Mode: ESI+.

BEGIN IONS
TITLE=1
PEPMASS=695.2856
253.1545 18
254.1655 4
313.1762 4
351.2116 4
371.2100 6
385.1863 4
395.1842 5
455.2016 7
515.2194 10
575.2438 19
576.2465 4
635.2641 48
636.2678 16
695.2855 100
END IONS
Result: Tentative composition C32H48NaO15+. RT = 5.5 min.
Peak assignments: m/z 695.2855 precursor; m/z 635.2641 C30H44NaO13+; m/z 455.2016 C24H32NaO7+; m/z 395.1842 C22H28NaO5+; m/z 371.2100 C19H31O7+; m/z 313.1762 C18H26NaO3+; m/z 253.1545 C16H22NaO+

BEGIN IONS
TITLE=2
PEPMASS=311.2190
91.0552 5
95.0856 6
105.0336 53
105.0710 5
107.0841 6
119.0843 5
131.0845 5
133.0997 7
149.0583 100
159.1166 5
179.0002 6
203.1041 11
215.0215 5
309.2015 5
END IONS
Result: Tentative composition C18H31O4+. This scan alone may not settle the call. RT = 5.5 min.
Peak assignments: m/z 159.1166 C12H15+; m/z 149.0583 C9H9O2+; m/z 133.0997 C10H13+; m/z 131.0845 C10H11+; m/z 119.0843 C9H11+; m/z 107.0841 C8H11+; m/z 105.0710 C8H9+; m/z 105.0336 C7H5O+; m/z 95.0856 C7H11+; m/z 91.0552 C7H7+

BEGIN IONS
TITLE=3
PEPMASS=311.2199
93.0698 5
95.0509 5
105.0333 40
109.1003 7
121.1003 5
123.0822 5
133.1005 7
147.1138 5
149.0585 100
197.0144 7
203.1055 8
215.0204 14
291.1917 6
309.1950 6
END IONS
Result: Tentative composition C18H31O4+. RT = 5.6 min.
Peak assignments: m/z 149.0585 C9H9O2+; m/z 133.1005 C10H13+; m/z 123.0822 C8H11O+; m/z 121.1003 C9H13+; m/z 109.1003 C8H13+; m/z 105.0333 C7H5O+; m/z 95.0509 C6H7O+; m/z 93.0698 C7H9+

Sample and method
Organism or sample type: Homo sapiens
Mass spectrometer: maXis
Preparation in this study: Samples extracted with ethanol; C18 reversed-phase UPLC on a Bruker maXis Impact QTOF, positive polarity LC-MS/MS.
This injection: method: C18 RP-UPLC maXis Impact positive mode; clinical group: healthy late preterm infant; material: oral cavity swab
Tags: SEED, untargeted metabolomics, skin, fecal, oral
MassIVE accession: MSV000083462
